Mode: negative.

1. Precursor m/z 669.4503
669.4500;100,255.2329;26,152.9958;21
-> Tentatively the lipid PA 34:3 (C37H67O8P, [M-H]-). (p = 0.54).
Peak assignments: m/z 669.4500 C37H66O8P- (precursor); m/z 255.2329 C16H31O2-; m/z 152.9958 C3H6O5P-

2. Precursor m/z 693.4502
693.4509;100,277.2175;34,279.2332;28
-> Ion C39H66O8P-, likely [M-H]- of C39H67O8P; structure open. Class: Glycerophospholipids. (p = 0.96).
Peak assignments: m/z 693.4509 C39H66O8P- (precursor); m/z 279.2332 C18H31O2-; m/z 277.2175 C18H29O2-

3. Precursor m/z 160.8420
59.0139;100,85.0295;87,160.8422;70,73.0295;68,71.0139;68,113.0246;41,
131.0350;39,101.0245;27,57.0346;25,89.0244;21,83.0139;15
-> No formula scored well. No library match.

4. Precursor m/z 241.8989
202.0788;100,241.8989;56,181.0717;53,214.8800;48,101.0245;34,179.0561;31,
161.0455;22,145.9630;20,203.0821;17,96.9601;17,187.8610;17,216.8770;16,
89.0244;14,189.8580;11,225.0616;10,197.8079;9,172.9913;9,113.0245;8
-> Likely inorganic or metal-containing ion. This scan alone may not settle the call. (p = 0.78).

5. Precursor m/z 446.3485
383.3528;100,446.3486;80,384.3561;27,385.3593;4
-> Ion formula probably C24H48NO6-.

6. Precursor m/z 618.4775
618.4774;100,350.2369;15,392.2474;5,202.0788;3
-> Ion formula probably C34H68NO6S-. Class: Fatty Acyls. (p = 0.75).
Peak assignments: m/z 618.4774 C34H68NO6S- (precursor); m/z 392.2474 C19H38NO5S-; m/z 350.2369 C17H36NO4S-
Chance of each structure for C34H69NO6S [M-H]-: Sulfobacin A, CC(C)CCCCCCCCCCCC(O)CC(=O)NC(CS(=O)(=O)O)C(O)CCCCCCCCCCCC(C)C: 43%; CCCCCCCCCCCCCCCC(O)C(=O)NC(CS(=O)(=O)O)C(O)CCCCCCCCCCCCCC: 5%; none of these: 52%

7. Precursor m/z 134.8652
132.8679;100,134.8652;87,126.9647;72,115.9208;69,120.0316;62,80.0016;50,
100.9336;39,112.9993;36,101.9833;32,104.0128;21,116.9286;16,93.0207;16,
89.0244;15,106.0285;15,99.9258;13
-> Likely inorganic or metal-containing ion. (p = 0.80).

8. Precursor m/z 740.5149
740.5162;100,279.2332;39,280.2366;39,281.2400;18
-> Probably PE 36:4, C41H74NO8P, as [M-H]-. What was isolated is the M+2 isotope of that ion. (p = 0.75).

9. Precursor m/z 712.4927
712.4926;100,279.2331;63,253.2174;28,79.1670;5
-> Ion C39H71NO8P-, likely [M-H]- of C39H72NO8P; structure open. Class: Glycerophospholipids. (p = 1.00).
Peak assignments: m/z 712.4926 C39H71NO8P- (precursor); m/z 279.2331 C18H31O2-; m/z 253.2174 C16H29O2-

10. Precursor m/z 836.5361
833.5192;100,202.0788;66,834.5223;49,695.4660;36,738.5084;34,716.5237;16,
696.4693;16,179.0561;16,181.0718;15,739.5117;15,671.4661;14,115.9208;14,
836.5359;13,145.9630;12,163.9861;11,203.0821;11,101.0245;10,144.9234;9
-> By mass alone: 101.0245 C4H5O3-. No formula scored well. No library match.

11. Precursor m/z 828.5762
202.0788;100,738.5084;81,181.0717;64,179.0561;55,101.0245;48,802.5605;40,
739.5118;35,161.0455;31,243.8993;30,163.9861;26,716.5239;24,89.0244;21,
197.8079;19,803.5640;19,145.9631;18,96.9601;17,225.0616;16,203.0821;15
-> Ion formula probably C45H83NO10P-. (p = 0.64).
Peak assignments: m/z 802.5605 C43H81NO10P- loss of C2H2; m/z 738.5084 C41H73NO8P- loss of C4H10O2; m/z 716.5239 C39H75NO8P-; m/z 181.0717 C6H13O6-; m/z 179.0561 C6H11O6-; m/z 161.0455 C6H9O5-; m/z 101.0245 C4H5O3-; m/z 89.0244 C3H5O3-

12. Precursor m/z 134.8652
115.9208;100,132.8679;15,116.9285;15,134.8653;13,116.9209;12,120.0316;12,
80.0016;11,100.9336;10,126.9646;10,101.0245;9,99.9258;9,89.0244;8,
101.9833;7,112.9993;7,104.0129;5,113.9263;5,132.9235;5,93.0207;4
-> Likely inorganic or metal-containing ion. (p = 0.80).

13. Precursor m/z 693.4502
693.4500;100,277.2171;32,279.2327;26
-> Probably PA 34:2, C37H69O8P, as [M+Na-2H]-. This ion alone may not settle the call. (p = 0.81).
Peak assignments: m/z 693.4500 C37H67NaO8P- (precursor); m/z 279.2327 C18H31O2-; m/z 277.2171 C18H29O2-

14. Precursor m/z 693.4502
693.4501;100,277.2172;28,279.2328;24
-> Ion C39H66O8P-, likely [M-H]- of C39H67O8P; structure open. Class: Glycerophospholipids. (p = 0.96).
Peak assignments: m/z 693.4501 C39H66O8P- (precursor); m/z 279.2328 C18H31O2-; m/z 277.2172 C18H29O2-

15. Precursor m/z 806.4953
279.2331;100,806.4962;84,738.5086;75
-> Tentatively the lipid PE 36:4 (C41H74NO8P, [M-H+HCOONa]-). This ion alone may not settle the call. (p = 0.57).
Peak assignments: m/z 806.4962 C42H74NNaO10P- (precursor); m/z 738.5086 C41H73NO8P- loss of CHNaO2; m/z 279.2331 C18H31O2-

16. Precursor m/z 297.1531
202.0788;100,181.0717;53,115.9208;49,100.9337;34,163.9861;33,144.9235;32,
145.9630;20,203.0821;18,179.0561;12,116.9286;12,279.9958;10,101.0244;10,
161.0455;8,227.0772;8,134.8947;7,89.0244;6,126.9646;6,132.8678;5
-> By mass alone: 101.0244 C4H5O3-, 89.0244 C3H5O3-. No formula scored well. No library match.

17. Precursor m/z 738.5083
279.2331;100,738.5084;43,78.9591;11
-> Ion C41H73NO8P-, likely [M-H]- of C41H74NO8P; structure open. Class: Glycerophospholipids. (p = 0.96).
Peak assignments: m/z 738.5084 C41H73NO8P- (precursor); m/z 279.2331 C18H31O2-; m/z 78.9591 O3P-

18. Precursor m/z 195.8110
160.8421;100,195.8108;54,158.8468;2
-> Likely inorganic or metal-containing ion. (p = 0.80).
